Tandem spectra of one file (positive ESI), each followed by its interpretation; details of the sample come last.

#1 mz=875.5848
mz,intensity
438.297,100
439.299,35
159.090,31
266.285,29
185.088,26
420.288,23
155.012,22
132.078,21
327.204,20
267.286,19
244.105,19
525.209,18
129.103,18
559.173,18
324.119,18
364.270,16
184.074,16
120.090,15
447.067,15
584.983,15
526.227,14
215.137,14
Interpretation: Tentatively the lipid LPE O-16:1 (C21H44NO6P, [2M+H]+). Another ion of the same compound would help confirm this. Eluted at 532 s.
Assigned peaks: 159.090 C10H11N2+ | 215.137 C10H19N2O3+ | 266.285 C18H36N+

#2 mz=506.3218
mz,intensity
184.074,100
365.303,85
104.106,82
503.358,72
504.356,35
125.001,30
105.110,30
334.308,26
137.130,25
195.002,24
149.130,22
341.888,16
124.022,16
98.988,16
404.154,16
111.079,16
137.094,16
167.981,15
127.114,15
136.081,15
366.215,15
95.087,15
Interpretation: Ion formula probably C25H49NO7P+. Eluted at 546 s.

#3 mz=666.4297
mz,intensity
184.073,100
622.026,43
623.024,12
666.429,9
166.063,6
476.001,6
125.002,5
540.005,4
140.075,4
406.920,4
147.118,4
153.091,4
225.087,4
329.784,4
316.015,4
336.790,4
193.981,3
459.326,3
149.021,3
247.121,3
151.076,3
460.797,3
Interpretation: Tentatively the lipid PC 25:1;O2 (C33H64NO10P, [M+H]+). This scan alone may not settle the call. Eluted at 568 s.
Assigned peaks: 166.063 C5H13NO3P+ | 184.073 C5H15NO4P+ | 666.429 C33H65NO10P+ precursor

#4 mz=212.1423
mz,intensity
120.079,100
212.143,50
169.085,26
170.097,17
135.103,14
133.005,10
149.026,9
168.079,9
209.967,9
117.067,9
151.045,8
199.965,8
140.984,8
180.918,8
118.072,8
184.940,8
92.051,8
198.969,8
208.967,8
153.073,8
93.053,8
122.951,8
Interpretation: Ion C15H18N+, likely [M+H]+ of C15H17N; structure open. Eluted at 569 s.
Assigned peaks: 120.079 C8H10N+ (C7H8 lost) | 212.143 C15H18N+ precursor
Structure candidates for C15H17N [M+H]+, most likely first: N-phenyl-4-propan-2-ylaniline, CC(C)c1ccc(Nc2ccccc2)cc1 (0.23) | not listed (0.77)

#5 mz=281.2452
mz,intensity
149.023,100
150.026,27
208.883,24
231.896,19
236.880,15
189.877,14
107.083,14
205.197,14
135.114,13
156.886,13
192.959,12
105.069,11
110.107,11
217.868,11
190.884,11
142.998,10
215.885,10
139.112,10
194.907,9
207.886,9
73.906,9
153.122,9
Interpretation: Ion formula probably C18H33O2+. This scan alone may not settle the call. Much of the strong signal is not assigned to this ion. Eluted at 591 s.

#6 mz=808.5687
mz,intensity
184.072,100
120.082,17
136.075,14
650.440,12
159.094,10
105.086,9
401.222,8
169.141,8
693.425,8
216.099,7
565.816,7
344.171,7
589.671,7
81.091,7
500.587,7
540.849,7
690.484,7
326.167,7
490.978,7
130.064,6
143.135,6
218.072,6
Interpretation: Ion formula probably C42H83NO11P+. Likely class: Glycerophospholipids. Eluted at 597 s.
Assigned peaks: 120.082 C8H10N+ | 130.064 C9H8N+ | 136.075 C8H10NO+ | 184.072 C5H15NO4P+ | 216.099 C6H19NO5P+ | 344.171 C16H26NO7+
Structure candidates for C42H82NO11P [M+H]+, most likely first: CCCCCCCCCCCCCCCC(=O)OCC(COP(=O)([O-])OCC[N+](C)(C)C)OC(=O)CCCCCCCC1OOC(CCCCCCCC)O1 (0.48) | not listed (0.52)

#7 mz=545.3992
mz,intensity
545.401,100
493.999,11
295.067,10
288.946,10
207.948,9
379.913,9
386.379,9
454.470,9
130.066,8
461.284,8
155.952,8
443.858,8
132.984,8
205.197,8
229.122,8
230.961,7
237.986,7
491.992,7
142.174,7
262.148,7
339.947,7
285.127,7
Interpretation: Ion formula probably C28H58NaO8+. Another ion of the same compound would help confirm this. Eluted at 629 s.

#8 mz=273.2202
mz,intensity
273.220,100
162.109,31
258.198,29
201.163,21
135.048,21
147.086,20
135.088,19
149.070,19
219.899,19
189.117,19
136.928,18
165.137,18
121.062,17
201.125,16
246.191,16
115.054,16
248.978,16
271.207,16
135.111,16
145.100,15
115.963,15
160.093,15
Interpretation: Ion formula probably C19H29O+. Much of the strong signal is not assigned to this ion. Eluted at 630 s.

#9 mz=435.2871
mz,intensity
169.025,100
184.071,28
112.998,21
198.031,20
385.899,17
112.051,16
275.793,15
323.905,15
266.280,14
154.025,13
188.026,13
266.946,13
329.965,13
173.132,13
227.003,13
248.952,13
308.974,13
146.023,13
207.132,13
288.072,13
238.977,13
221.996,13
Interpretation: Ion formula probably C22H44O6P+. This scan alone may not settle the call. Much of the strong signal is not assigned to this ion. Eluted at 661 s.

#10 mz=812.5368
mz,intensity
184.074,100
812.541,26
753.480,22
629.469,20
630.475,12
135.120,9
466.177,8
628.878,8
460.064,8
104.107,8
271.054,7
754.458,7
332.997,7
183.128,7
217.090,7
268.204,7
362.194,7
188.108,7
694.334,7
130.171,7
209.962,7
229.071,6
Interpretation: Ion C44H79NO10P+, likely [M+H]+ of C44H78NO10P; structure open. This scan alone may not settle the call. Eluted at 680 s.
Assigned peaks: 104.107 C5H14NO+ | 188.108 C12H14NO+ | 229.071 C10H13O6+ | 332.997 C11H10O10P+ | 754.458 C40H69NO10P+ (C4H10 lost) | 812.541 C44H79NO10P+ precursor

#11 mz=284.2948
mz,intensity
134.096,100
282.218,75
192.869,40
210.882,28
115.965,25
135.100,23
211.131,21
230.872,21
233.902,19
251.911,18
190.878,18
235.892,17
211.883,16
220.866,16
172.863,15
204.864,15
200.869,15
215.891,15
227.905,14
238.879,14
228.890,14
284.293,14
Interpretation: Ion formula probably C18H38NO+. Much of the strong signal is not assigned to this ion. Eluted at 683 s.

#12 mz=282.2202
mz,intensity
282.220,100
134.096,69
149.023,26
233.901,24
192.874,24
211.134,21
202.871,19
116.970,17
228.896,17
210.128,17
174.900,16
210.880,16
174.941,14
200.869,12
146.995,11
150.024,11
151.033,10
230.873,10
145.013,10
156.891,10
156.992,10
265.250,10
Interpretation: Ion formula probably C20H28N+. Much of the strong signal is not assigned to this ion. Eluted at 686 s.

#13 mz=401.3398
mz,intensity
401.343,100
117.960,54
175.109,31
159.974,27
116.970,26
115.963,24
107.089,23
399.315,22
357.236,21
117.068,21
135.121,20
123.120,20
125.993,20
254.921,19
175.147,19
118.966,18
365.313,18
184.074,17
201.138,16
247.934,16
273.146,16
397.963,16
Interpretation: No annotation. Eluted at 698 s.

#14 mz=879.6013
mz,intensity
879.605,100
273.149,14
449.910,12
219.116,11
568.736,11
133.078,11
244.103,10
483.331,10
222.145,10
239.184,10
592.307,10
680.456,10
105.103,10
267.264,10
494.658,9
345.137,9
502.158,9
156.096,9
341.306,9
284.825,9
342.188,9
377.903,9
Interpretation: Ion formula probably C48H89NaO10P+. Another ion of the same compound would help confirm this. Eluted at 707 s.

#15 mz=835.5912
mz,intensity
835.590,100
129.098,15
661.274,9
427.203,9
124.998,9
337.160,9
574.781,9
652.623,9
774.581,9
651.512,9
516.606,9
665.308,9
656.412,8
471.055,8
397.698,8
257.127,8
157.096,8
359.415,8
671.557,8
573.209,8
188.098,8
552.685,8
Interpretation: Ion formula probably C47H84N2O8P+. This scan alone may not settle the call. Eluted at 711 s.

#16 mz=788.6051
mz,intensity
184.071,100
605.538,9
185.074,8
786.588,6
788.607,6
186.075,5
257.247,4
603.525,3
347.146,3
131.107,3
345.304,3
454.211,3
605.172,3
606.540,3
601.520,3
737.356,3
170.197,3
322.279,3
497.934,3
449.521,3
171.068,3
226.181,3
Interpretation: Ion formula probably C44H85NO8P+. The selected precursor is its M+2 isotope peak. Eluted at 720 s.

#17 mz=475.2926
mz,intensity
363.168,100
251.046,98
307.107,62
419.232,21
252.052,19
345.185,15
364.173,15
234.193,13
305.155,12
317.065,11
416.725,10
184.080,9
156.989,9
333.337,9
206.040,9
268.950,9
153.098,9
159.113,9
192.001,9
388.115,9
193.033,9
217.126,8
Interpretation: Ion formula probably C28H44O4P+. This scan alone may not settle the call. Eluted at 721 s.
Assigned peaks: 251.046 C12H12O4P+ | 307.107 C16H20O4P+ | 363.168 C20H28O4P+ | 419.232 C24H36O4P+ (C4H8 lost)
Structure candidates for C28H43O4P [M+H]+, most likely first: CC(C)(C)CC(C)(C)c1ccc(OP(=O)(O)Oc2ccc(C(C)(C)CC(C)(C)C)cc2)cc1 (0.19) | bis(2,4-ditert-butylphenyl) hydrogen phosphate, CC(C)(C)c1ccc(OP(=O)(O)Oc2ccc(C(C)(C)C)cc2C(C)(C)C)c(C(C)(C)C)c1 (0.06) | bis(4-tert-butylphenyl) 2-ethylhexyl phosphate, CCCCC(CC)COP(=O)(Oc1ccc(C(C)(C)C)cc1)Oc1ccc(C(C)(C)C)cc1 (0.05) | bis(4-octylphenyl) hydrogen phosphate, CCCCCCCCc1ccc(OP(=O)(O)Oc2ccc(CCCCCCCC)cc2)cc1 (0.04) | not listed (0.66)

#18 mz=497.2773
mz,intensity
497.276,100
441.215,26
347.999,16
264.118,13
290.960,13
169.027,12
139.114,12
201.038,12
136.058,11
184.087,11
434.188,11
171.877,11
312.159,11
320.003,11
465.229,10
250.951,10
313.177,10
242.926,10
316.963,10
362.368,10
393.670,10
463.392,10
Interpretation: Ion formula C28H43NaO4P+; adduct and structure open. Another ion of the same compound would help confirm this. Eluted at 725 s.

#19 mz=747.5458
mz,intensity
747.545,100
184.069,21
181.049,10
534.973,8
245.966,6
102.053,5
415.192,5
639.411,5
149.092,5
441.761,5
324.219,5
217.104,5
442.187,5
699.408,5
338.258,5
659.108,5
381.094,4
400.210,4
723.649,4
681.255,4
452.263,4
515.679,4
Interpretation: Ion formula probably C43H76N2O6P+. This scan alone may not settle the call. Eluted at 729 s.

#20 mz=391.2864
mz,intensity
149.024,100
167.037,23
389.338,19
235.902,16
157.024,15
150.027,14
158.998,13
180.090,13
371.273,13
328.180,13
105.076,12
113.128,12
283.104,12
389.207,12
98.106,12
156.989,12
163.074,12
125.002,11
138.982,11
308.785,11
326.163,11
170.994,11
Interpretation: Ion formula C24H39O4+; adduct and structure open. This scan alone may not settle the call. Much of the strong signal is not assigned to this ion. Eluted at 768 s.

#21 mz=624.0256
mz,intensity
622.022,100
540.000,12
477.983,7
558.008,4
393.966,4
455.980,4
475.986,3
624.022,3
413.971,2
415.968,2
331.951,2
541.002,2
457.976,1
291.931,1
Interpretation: Reads as inorganic or metal-containing ion. Eluted at 774 s.

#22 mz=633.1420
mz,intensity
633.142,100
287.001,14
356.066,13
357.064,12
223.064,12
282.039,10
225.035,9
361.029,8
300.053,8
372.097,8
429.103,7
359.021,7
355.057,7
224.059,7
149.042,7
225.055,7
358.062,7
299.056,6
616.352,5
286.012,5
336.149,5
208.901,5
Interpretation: Ion formula probably C27H30NaO16+. This scan alone may not settle the call. Eluted at 782 s.
Assigned peaks: 225.035 C8H10NaO6+ | 225.055 C14H9O3+ | 361.029 C18H10NaO7+ | 429.103 C18H21O12+ | 633.142 C27H30NaO16+ precursor

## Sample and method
Species: Homo sapiens
Mass spectrometer: maXis
Preparation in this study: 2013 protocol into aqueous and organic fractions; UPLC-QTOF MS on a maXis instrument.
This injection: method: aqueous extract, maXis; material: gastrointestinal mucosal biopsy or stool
Project: Human dataset
Accession: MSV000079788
